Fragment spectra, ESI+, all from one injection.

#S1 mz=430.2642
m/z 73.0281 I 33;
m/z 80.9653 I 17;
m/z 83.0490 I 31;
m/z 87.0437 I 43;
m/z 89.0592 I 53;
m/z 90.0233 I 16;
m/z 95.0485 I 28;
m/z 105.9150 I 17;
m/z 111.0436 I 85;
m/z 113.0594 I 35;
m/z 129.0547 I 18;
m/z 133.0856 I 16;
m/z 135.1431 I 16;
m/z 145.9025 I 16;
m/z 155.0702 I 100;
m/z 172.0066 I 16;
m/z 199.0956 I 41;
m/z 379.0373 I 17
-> Candidate ion formulas, none certain: C18H40NO10+, score 0.60. The first would be C18H36O10 as [M+NH4]+. If C18H40NO10+: main product ions: 199.0956 C10H15O4+, 155.0702 C8H11O3+, 133.0856 C6H13O3+, 129.0547 C6H9O3+, 113.0594 C6H9O2+, 111.0436 C6H7O2+, 95.0485 C6H7O+, 89.0592 C4H9O2+, 87.0437 C4H7O2+, 83.0490 C5H7O+, 73.0281 C3H5O2+. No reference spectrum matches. Elutes at 190 s.

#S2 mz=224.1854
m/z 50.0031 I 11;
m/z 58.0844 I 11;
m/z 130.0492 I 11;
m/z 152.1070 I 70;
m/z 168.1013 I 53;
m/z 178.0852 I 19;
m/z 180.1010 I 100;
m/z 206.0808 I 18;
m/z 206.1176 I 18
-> No formula scored well. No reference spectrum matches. Elutes at 218 s.

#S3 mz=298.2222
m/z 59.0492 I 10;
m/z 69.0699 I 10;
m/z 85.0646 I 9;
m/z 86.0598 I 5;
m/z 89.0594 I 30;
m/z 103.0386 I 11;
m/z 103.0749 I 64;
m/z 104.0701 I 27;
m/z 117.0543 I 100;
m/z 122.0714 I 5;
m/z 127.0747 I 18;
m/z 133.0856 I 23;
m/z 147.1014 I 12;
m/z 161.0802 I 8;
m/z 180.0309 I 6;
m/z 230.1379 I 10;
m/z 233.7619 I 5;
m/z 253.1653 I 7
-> Fragments with one fitting formula: 122.0714 C6H8N3+, 89.0594 C4H9O2+, 86.0598 C4H8NO+, 85.0646 C5H9O+, 69.0699 C5H9+, 59.0492 C3H7O+. No formula scored well. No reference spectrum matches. Elutes at 264 s.

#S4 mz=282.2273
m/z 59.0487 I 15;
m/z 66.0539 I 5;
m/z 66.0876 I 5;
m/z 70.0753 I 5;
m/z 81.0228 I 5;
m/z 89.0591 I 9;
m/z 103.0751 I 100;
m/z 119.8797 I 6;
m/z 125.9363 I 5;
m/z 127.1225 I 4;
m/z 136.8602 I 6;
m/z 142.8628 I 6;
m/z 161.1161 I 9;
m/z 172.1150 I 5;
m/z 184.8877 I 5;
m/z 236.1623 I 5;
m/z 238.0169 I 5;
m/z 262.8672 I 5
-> Fragments with one fitting formula: 59.0487 C3H7O+. No formula scored well. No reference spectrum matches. Elutes at 361 s.

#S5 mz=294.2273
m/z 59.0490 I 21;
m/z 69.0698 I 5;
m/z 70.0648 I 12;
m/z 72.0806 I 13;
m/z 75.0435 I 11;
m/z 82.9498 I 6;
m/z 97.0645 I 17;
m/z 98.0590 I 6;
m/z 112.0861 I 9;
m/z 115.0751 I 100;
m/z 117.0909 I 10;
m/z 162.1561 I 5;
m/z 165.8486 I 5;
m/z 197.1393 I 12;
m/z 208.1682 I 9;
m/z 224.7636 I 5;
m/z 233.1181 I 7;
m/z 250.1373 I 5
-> Tentative composition C14H32NO5+. Confidence 0.79. Elutes at 384 s.
Peak assignments: 208.1682 C13H22NO+ (loss of CH10O4) | 117.0909 C6H13O2+ (loss of C8H19NO3) | 115.0751 C6H11O2+ (loss of C8H21NO3) | 98.0590 C5H8NO+ (loss of C9H24O4) | 97.0645 C6H9O+ (loss of C8H23NO4) | 75.0435 C3H7O2+ | 72.0806 C4H10N+ | 70.0648 C4H8N+ | 69.0698 C5H9+ | 59.0490 C3H7O+

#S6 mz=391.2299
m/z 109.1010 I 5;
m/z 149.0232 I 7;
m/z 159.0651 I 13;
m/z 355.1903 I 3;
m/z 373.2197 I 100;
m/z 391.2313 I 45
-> Neutral losses: H2O to 373.2197. Fragments with one fitting formula: 159.0651 C7H11O4+. Candidate ion formulas, none certain: C23H35O3S+, score 0.33. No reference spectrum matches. Elutes at 525 s.

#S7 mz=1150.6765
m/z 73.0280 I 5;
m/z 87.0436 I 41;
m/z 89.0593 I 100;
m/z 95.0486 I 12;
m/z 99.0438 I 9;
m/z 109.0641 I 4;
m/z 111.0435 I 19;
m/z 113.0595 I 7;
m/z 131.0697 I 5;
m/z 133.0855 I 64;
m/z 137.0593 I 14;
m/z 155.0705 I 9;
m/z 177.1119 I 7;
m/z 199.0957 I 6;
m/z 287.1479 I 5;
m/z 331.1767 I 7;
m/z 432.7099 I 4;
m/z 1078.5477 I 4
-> Fragments with one fitting formula: 137.0593 C8H9O2+, 133.0855 C6H13O3+, 131.0697 C6H11O3+, 113.0595 C6H9O2+, 111.0435 C6H7O2+, 99.0438 C5H7O2+, 95.0486 C6H7O+, 89.0593 C4H9O2+, 87.0436 C4H7O2+. No formula scored well. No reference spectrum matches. Elutes at 529 s.

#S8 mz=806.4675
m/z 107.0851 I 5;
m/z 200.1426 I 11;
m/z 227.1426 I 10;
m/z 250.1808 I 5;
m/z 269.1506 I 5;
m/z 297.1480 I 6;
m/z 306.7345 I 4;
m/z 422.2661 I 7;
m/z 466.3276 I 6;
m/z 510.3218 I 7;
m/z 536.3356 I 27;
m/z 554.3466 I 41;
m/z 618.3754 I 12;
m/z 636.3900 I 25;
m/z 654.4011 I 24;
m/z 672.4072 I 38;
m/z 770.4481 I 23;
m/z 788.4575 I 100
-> Neutral losses: H2O to 788.4575. Fragments with one fitting formula: 107.0851 C8H11+. No formula scored well. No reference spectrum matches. Elutes at 644 s.

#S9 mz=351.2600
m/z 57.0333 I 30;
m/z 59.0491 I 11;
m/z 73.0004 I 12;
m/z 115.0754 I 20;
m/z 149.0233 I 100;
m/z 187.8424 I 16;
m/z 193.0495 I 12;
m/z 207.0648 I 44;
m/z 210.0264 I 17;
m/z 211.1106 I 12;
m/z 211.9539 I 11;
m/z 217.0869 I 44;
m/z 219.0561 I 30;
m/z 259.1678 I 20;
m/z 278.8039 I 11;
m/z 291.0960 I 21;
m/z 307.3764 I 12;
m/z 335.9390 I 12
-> Fragments with one fitting formula: 115.0754 C6H11O2+, 59.0491 C3H7O+, 57.0333 C3H5O+. No formula scored well. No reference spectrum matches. Elutes at 817 s.

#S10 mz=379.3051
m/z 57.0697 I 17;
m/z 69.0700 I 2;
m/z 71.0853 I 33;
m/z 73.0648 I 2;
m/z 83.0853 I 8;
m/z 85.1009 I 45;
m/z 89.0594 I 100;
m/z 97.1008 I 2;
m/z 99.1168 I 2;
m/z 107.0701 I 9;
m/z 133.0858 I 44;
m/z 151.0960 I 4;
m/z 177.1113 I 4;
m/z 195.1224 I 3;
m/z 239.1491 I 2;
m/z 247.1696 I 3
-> Tentatively 2-[2-[2-[2-(2-decoxyethoxy)ethoxy]ethoxy]ethoxy]ethanol, CCCCCCCCCCOCCOCCOCCOCCOCCO or a related isomer (C20H42O6, [M+H]+). Likely class: Organooxygen compounds. Confidence 0.63. Elutes at 1075 s.
Peak assignments: 177.1113 C8H17O4+ | 151.0960 C6H15O4+ | 133.0858 C6H13O3+ | 107.0701 C4H11O3+ | 89.0594 C4H9O2+ | 85.1009 C6H13+ | 83.0853 C6H11+ | 71.0853 C5H11+ | 57.0697 C4H9+
Candidates for C20H42O6 [M+H]+, with the chance of each: 2-[2-[2-[2-(2-decoxyethoxy)ethoxy]ethoxy]ethoxy]ethanol, CCCCCCCCCCOCCOCCOCCOCCOCCO 63% | CCCCCCC(C)CCOCCOCCOCCOCCOCCO 3% | other 34%

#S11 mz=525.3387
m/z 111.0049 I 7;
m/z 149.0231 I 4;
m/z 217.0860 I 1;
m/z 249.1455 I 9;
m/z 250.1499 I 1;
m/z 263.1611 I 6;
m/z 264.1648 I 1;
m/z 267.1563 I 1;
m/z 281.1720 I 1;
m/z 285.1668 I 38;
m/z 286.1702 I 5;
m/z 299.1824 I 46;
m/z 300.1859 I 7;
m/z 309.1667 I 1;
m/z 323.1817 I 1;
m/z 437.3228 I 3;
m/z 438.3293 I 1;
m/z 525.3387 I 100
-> No formula scored well. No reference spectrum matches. Elutes at 1082 s.

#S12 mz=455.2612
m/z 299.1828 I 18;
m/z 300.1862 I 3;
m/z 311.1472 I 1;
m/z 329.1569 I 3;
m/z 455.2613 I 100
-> C22H40NaO8+; most likely C22H40O8 as [M+Na]+. No structure assigned. Confidence 0.83. Elutes at 1095 s.
Peak assignments: 455.2613 C22H40NaO8+ (precursor) | 329.1569 C14H26NaO7+ (loss of C8H14O) | 299.1828 C14H28NaO5+ (loss of C8H12O3)
Candidates for C22H40O8 [M+Na]+, with the chance of each: CCCCC(CC)C(=O)OCCOCCOCCOC(=O)C(CCCC)CC(=O)O (in silico) 17% | other 83%

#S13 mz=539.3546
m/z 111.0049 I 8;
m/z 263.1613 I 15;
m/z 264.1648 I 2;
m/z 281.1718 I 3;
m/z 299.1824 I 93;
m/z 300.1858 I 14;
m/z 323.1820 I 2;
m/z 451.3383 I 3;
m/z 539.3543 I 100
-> Tentative composition C28H52NaO8+. Confidence 0.79. Elutes at 1116 s.
Peak assignments: 539.3543 C28H52NaO8+ (precursor) | 299.1824 C14H28NaO5+ | 263.1613 C14H24NaO3+ | 111.0049 C3H4NaO3+

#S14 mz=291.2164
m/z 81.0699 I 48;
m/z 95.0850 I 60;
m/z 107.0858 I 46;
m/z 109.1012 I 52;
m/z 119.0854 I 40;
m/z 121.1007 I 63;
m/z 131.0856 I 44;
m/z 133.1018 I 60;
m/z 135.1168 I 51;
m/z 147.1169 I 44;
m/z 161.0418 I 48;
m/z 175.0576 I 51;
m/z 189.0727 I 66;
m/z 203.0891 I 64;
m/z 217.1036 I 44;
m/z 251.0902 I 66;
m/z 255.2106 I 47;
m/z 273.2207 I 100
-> Tentative composition C15H31O5+. Confidence 0.57. Elutes at 1140 s.
Peak assignments: 147.1169 C11H15+ (loss of C4H16O5) | 135.1168 C10H15+ (loss of C5H16O5) | 133.1018 C10H13+ (loss of C5H18O5) | 131.0856 C10H11+ (loss of C5H20O5) | 121.1007 C9H13+ (loss of C6H18O5) | 119.0854 C9H11+ (loss of C6H20O5) | 109.1012 C8H13+ (loss of C7H18O5) | 107.0858 C8H11+ (loss of C7H20O5) | 95.0850 C7H11+ (loss of C8H20O5) | 81.0699 C6H9+

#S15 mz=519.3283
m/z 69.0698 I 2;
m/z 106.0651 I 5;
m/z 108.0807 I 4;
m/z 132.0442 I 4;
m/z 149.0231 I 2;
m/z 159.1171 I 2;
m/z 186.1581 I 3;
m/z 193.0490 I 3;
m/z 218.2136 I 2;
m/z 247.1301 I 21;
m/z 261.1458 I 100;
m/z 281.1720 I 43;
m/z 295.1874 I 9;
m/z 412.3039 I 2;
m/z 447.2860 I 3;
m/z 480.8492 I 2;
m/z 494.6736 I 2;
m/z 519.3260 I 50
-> No formula scored well. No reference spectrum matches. Elutes at 1233 s.

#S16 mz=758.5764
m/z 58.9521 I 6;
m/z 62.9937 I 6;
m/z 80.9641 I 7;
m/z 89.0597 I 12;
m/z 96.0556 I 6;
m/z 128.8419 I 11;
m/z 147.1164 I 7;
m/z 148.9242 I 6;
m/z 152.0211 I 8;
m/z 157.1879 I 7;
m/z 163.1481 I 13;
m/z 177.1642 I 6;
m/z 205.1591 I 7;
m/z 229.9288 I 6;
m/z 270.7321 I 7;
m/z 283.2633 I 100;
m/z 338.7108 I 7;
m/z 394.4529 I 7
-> Fragments with one fitting formula: 163.1481 C12H19+, 147.1164 C11H15+, 96.0556 C4H6N3+, 89.0597 C4H9O2+. No formula scored well. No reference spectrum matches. Elutes at 1261 s.

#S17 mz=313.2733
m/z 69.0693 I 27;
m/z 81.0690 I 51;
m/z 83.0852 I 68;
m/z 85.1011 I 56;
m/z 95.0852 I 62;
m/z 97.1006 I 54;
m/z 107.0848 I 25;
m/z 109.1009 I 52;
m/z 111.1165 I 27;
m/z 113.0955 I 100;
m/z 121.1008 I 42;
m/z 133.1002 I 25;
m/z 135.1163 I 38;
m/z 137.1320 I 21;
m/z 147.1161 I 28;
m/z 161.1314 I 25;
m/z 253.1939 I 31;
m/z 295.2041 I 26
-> Likely the lipid FA 18:1;O methyl ester (C19H36O3, [M+H]+). Confidence 0.78. Elutes at 1263 s.
Peak assignments: 161.1314 C12H17+ (loss of C7H20O3) | 147.1161 C11H15+ (loss of C8H22O3) | 137.1320 C10H17+ (loss of C9H20O3) | 135.1163 C10H15+ (loss of C9H22O3) | 133.1002 C10H13+ (loss of C9H24O3) | 121.1008 C9H13+ (loss of C10H24O3) | 113.0955 C7H13O+ | 111.1165 C8H15+ | 109.1009 C8H13+ | 107.0848 C8H11+ | 97.1006 C7H13+ | 95.0852 C7H11+ | 85.1011 C6H13+ | 83.0852 C6H11+ | 81.0690 C6H9+ | 69.0693 C5H9+

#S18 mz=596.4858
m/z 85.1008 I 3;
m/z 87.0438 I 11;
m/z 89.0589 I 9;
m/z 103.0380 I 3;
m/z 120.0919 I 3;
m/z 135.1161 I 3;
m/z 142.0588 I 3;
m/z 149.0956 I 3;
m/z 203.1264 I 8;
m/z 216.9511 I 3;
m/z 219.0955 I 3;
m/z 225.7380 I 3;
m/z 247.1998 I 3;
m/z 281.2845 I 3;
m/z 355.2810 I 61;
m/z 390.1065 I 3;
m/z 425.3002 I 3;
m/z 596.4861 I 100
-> Fragments with one fitting formula: 149.0956 C10H13O+, 87.0438 C4H7O2+. No formula scored well. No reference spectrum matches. Elutes at 1309 s.

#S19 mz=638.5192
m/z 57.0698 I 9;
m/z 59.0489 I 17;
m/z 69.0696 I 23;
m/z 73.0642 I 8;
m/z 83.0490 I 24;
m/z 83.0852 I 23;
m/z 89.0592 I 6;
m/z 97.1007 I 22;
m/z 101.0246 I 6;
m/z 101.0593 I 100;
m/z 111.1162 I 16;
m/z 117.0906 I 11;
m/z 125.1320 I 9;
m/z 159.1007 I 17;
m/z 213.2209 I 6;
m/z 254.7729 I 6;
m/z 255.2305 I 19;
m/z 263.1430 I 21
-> Candidate ion formulas, none certain: C34H72NO9+, score 0.75. The first would be C34H68O9 as [M+NH4]+. If C34H72NO9+: fragment formulas: 255.2305 C16H31O2+, 213.2209 C14H29O+, 159.1007 C8H15O3+, 125.1320 C9H17+, 117.0906 C6H13O2+, 111.1162 C8H15+, 101.0593 C5H9O2+, 97.1007 C7H13+, 83.0852 C6H11+, 83.0490 C5H7O+, 73.0642 C4H9O+, 69.0696 C5H9+, 59.0489 C3H7O+, 57.0698 C4H9+. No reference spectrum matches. Elutes at 1319 s.

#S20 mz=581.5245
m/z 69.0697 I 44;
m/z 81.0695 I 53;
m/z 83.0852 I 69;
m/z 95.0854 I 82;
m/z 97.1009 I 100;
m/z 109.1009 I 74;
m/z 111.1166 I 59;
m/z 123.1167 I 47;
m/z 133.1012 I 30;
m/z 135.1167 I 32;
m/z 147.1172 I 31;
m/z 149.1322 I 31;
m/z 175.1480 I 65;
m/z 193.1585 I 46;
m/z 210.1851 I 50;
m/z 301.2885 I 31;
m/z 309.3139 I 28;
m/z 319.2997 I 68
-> Candidate ion formulas, none certain: C35H69N2O4+, score 0.79. If C35H69N2O4+: main product ions: 319.2997 C22H39O+, 309.3139 C21H41O+, 301.2885 C22H37+, 210.1851 C13H24NO+, 193.1585 C13H21O+, 175.1480 C13H19+, 149.1322 C11H17+, 147.1172 C11H15+, 135.1167 C10H15+, 133.1012 C10H13+, 123.1167 C9H15+, 111.1166 C8H15+, 109.1009 C8H13+, 97.1009 C7H13+, 95.0854 C7H11+, 83.0852 C6H11+, 81.0695 C6H9+, 69.0697 C5H9+. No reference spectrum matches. Elutes at 1332 s.

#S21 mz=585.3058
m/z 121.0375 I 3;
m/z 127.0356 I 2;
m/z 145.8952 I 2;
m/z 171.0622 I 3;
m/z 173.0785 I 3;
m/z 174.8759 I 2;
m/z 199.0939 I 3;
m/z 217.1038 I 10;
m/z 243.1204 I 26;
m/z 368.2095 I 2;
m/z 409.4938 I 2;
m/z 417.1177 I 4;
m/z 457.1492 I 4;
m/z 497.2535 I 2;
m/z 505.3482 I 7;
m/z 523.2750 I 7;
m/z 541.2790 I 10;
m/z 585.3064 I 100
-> Neutral losses: SO3 to 505.3482. Candidate ion formulas, none certain: C28H50NaO9S+, score 0.18. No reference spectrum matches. Elutes at 1358 s.

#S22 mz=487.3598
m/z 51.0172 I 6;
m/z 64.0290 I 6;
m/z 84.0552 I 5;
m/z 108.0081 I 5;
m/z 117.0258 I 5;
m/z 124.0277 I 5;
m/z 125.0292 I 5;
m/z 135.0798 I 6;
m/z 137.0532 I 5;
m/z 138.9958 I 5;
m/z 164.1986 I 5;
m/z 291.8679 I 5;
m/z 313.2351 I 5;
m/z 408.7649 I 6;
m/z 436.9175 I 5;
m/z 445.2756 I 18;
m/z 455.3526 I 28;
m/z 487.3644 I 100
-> Tentative composition C25H52NaO7+. This ion alone may not settle the call. Elutes at 1412 s.

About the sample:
Source given for the study: environmental samples
MS platform: Q Exactive
Preparation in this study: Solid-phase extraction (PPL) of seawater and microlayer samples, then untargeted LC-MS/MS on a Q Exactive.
Sample: material: filter; setting: seaspray mesocosm; extract: solid-phase extraction (PPL)
Dataset: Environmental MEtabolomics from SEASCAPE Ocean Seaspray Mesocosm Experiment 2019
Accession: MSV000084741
